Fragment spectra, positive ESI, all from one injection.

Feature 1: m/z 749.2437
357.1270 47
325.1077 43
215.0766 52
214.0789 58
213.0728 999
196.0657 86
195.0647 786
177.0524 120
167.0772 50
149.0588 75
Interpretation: Best ion formula, uncertain: C32H45O20+. A better scan would help confirm this. Much of the strong signal is not assigned to this ion. It comes off at 76 s.

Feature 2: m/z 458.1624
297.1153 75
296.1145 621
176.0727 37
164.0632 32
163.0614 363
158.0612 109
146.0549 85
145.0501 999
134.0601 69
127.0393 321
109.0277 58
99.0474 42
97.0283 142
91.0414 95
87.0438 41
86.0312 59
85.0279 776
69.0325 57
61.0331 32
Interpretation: amygdalin, N#CC(OC1OC(COC2OC(CO)C(O)C(O)C2O)C(O)C(O)C1O)c1ccccc1 or a close isomer (C20H27NO11, [M+H]+). Likely class: Organooxygen compounds. A better scan would help confirm this. It comes off at 250 s.
Annotated peaks: 69.0325: C4H5O+; 85.0279: C4H5O2+; 87.0438: C4H7O2+; 97.0283: C5H5O2+; 109.0277: C6H5O2+; 127.0393: C6H7O3+; 134.0601: C8H8NO+; 145.0501: C6H9O4+; 158.0612: C10H8NO+; 163.0614: C6H11O5+; 296.1145: C14H18NO6+
Structure candidates for C20H27NO11 [M+H]+, most likely first: amygdalin, N#CC(OC1OC(COC2OC(CO)C(O)C(O)C2O)C(O)C(O)C1O)c1ccccc1, p=0.19; other, p=0.81

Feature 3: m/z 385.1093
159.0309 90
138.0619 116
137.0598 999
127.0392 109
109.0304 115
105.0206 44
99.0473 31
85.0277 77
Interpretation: Ion C17H21O10+, likely [M+H]+ of C17H20O10; structure open. Likely class: Organooxygen compounds. It comes off at 270 s.
Annotated peaks: 85.0277: C4H5O2+; 127.0392: C6H7O3+; 137.0598: C8H9O2+

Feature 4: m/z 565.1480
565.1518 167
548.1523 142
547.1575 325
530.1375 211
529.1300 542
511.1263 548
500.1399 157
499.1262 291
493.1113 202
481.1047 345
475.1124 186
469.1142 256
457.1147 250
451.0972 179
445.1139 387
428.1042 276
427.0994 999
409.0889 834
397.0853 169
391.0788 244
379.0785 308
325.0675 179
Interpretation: Ion C26H29O14+, likely [M+H]+ of C26H28O14; structure open. A better scan would help confirm this. It comes off at 301 s.
Annotated peaks: 325.0675: C18H13O6+; 427.0994: C22H19O9+; 445.1139: C22H21O10+; 451.0972: C24H19O9+; 457.1147: C23H21O10+; 469.1142: C24H21O10+ (loss of C2H8O4); 475.1124: C19H23O14+ (loss of C7H6); 493.1113: C26H21O10+ (loss of H8O4); 499.1262: C25H23O11+ (loss of CH6O3); 511.1263: C26H23O11+ (loss of 3 H2O); 529.1300: C26H25O12+ (loss of 2 H2O); 565.1518: C26H29O14+ precursor

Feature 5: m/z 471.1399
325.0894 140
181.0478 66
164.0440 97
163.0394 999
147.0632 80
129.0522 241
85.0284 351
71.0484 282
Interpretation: Reads as metal adduct ion. It comes off at 361 s.

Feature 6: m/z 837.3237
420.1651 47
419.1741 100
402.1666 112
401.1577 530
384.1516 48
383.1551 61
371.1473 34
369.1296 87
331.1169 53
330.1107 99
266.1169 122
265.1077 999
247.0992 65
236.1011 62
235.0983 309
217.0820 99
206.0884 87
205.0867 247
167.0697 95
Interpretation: Ion formula C44H53O16+; adduct and structure open. A better scan would help confirm this. It comes off at 390 s.
Annotated peaks: 167.0697: C9H11O3+; 205.0867: C12H13O3+; 235.0983: C13H15O4+; 265.1077: C14H17O5+; 331.1169: C18H19O6+; 383.1551: C15H27O11+

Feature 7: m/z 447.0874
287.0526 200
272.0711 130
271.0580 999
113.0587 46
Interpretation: Tentatively apigenin-7-O-glucuronide, O=C(O)C1OC(Oc2cc(O)c3c(=O)cc(-c4ccc(O)cc4)oc3c2)C(O)C(O)C1O or a related isomer (C21H18O11, [M+H]+). A better scan would help confirm this. It comes off at 399 s.
Annotated peaks: 113.0587: C6H9O2+; 271.0580: C15H11O5+; 287.0526: C15H11O6+
Structure candidates for C21H18O11 [M+H]+, most likely first: apigenin-7-O-glucuronide, O=C(O)C1OC(Oc2cc(O)c3c(=O)cc(-c4ccc(O)cc4)oc3c2)C(O)C(O)C1O, p=0.15; baicalin, O=C(O)C1OC(Oc2cc3oc(-c4ccccc4)cc(=O)c3c(O)c2O)C(O)C(O)C1O, p=0.07; other, p=0.78

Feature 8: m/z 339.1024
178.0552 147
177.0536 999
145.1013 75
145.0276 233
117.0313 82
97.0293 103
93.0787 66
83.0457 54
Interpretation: Best ion formula, uncertain: C16H19O8+. Likely class: Cinnamic acids and derivatives. It comes off at 460 s.
Annotated peaks: 97.0293: C5H5O2+; 145.0276: C9H5O2+; 145.1013: C11H13+; 177.0536: C10H9O3+

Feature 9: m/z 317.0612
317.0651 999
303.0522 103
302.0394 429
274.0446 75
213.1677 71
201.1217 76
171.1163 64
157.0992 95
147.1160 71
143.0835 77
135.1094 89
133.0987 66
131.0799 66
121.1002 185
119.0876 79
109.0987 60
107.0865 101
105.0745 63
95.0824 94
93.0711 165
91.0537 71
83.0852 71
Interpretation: Best ion formula, uncertain: C16H13O7+. A better scan would help confirm this. It comes off at 499 s.

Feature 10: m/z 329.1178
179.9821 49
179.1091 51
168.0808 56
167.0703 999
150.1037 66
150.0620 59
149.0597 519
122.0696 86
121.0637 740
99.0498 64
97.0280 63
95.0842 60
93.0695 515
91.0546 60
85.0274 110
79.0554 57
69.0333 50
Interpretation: Ion C15H21O8+, likely [M+H]+ of C15H20O8; structure open. Likely class: Prenol lipids. It comes off at 500 s.
Annotated peaks: 69.0333: C4H5O+; 79.0554: C6H7+; 85.0274: C4H5O2+; 91.0546: C7H7+; 93.0695: C7H9+; 95.0842: C7H11+; 97.0280: C5H5O2+; 121.0637: C8H9O+; 149.0597: C9H9O2+; 167.0703: C9H11O3+

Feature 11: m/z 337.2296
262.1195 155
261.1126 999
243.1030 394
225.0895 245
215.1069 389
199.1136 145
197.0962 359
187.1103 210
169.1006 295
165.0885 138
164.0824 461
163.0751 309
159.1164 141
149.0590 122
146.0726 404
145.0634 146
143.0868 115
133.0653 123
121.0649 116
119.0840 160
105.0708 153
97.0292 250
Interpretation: Likely calcium adduct ion: CaC18H35NO2+. It comes off at 512 s.

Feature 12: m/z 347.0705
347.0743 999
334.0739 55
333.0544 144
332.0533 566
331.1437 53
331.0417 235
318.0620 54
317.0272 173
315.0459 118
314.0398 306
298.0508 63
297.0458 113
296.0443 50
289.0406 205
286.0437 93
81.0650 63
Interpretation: Reads as metal adduct ion. It comes off at 528 s.

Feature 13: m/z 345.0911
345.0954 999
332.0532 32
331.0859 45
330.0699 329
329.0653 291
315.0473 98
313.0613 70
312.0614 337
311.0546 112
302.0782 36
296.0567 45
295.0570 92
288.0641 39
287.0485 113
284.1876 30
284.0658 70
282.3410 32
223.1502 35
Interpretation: Best ion formula, uncertain: C18H17O7+. It comes off at 686 s.
Annotated peaks: 295.0570: C17H11O5+ (loss of CH6O2); 311.0546: C17H11O6+ (loss of CH6O); 315.0473: C16H11O7+ (loss of C2H6); 329.0653: C17H13O7+ (loss of CH4); 345.0954: C18H17O7+ precursor

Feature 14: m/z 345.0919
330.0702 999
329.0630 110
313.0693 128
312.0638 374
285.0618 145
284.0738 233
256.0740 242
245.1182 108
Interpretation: Best ion formula, uncertain: C18H17O7+. It comes off at 711 s.
Annotated peaks: 245.1182: C15H17O3+ (loss of C3O4); 329.0630: C17H13O7+ (loss of CH4)
Structure candidates for C18H16O7 [M+H]+, most likely first: Nevadensin, COc1ccc(-c2cc(=O)c3c(O)c(OC)c(O)c(OC)c3o2)cc1, p=0.06; COc1cccc(-c2oc3cc(O)cc(O)c3c(=O)c2OC)c1OC, p=0.04; other, p=0.90

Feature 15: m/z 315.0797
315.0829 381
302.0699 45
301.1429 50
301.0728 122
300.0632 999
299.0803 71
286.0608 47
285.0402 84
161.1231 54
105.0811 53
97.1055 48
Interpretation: Reads as metal adduct ion. It comes off at 751 s.

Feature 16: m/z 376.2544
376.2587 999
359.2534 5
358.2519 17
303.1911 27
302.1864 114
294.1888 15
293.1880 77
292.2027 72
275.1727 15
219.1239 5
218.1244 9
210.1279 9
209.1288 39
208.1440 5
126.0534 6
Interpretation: Best ion formula, uncertain: C21H34N3O3+. It comes off at 773 s.
Annotated peaks: 126.0534: C6H8NO2+; 208.1440: C11H18N3O+; 209.1288: C11H17N2O2+; 275.1727: C16H23N2O2+; 302.1864: C17H24N3O2+ (loss of C4H10O); 358.2519: C21H32N3O2+ (loss of H2O); 376.2587: C21H34N3O3+ precursor
Structure candidates for C21H33N3O3 [M+H]+, most likely first: CC(C)(C)C(=O)Nc1cc(NC(=O)C(C)(C)C)cc(NC(=O)C(C)(C)C)c1, p=0.43; CC(C)CC(=O)Nc1cc(NC(=O)C(C)(C)C)cc(NC(=O)C(C)(C)C)c1, p=0.04; other, p=0.53

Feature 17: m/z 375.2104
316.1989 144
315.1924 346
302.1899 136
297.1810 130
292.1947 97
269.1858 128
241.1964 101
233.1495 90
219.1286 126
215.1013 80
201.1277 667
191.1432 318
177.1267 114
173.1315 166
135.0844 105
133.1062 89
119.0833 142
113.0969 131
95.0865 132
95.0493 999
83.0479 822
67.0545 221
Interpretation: Best ion formula, uncertain: C29H27+. May be an in-source fragment. Much of the strong signal is not assigned to this ion. It comes off at 795 s.

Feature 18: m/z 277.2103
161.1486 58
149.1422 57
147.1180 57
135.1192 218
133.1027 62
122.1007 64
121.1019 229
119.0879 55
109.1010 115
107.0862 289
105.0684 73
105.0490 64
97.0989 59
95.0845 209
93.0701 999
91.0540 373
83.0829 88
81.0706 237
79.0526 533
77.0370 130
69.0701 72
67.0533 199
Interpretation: Best ion formula, uncertain: C16H30NaO2+. A better scan would help confirm this. It comes off at 896 s.
Annotated peaks: 69.0701: C5H9+; 81.0706: C6H9+; 91.0540: C7H7+; 93.0701: C7H9+; 107.0862: C8H11+; 109.1010: C8H13+; 121.1019: C9H13+; 133.1027: C10H13+; 147.1180: C11H15+

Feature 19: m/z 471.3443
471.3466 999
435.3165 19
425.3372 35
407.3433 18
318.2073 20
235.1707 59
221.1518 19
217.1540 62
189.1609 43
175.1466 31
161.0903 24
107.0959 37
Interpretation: Ion C30H47O4+, likely [M+H]+ of C30H46O4; structure open. It comes off at 936 s.

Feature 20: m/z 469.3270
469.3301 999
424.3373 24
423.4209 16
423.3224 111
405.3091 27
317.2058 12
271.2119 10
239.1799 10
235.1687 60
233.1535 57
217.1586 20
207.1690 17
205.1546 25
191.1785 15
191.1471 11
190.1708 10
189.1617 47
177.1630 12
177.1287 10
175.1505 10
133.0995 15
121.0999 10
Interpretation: Best ion formula, uncertain: C30H45O4+. It comes off at 1044 s.
Annotated peaks: 121.0999: C9H13+; 133.0995: C10H13+; 177.1287: C12H17O+; 177.1630: C13H21+; 189.1617: C14H21+; 191.1785: C14H23+; 217.1586: C15H21O+; 233.1535: C15H21O2+; 235.1687: C15H23O2+; 239.1799: C18H23+; 423.3224: C29H43O2+ (loss of CH2O2); 469.3301: C30H45O4+ precursor

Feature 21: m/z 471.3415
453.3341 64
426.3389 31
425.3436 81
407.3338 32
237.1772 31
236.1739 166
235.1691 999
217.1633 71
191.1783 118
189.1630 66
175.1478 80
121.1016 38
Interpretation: Best ion formula, uncertain: C30H47O4+. A better scan would help confirm this. It comes off at 1097 s.
Annotated peaks: 175.1478: C13H19+; 189.1630: C14H21+; 191.1783: C14H23+; 235.1691: C15H23O2+; 425.3436: C29H45O2+ (loss of CH2O2); 453.3341: C30H45O3+ (loss of H2O)

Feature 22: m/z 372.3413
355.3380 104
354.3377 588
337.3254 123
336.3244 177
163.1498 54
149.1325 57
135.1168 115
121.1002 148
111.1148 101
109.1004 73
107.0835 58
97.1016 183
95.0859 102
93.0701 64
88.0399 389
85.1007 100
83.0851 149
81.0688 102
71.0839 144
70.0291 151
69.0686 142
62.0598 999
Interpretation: Ion C22H46NO3+, likely [M+H]+ of C22H45NO3; structure open. It comes off at 1236 s.
Annotated peaks: 62.0598: C2H8NO+; 69.0686: C5H9+; 70.0291: C3H4NO+; 71.0839: C5H11+; 81.0688: C6H9+; 83.0851: C6H11+; 85.1007: C6H13+; 88.0399: C3H6NO2+; 93.0701: C7H9+; 95.0859: C7H11+; 97.1016: C7H13+; 107.0835: C8H11+; 109.1004: C8H13+; 121.1002: C9H13+; 135.1168: C10H15+; 149.1325: C11H17+; 163.1498: C12H19+; 336.3244: C22H42NO+ (loss of 2 H2O); 354.3377: C22H44NO2+ (loss of H2O)

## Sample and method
Acquired on: micrOTOF-Q II
Preparation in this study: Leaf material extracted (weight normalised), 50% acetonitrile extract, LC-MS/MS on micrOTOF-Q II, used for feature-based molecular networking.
Run type: pooled QC
Project: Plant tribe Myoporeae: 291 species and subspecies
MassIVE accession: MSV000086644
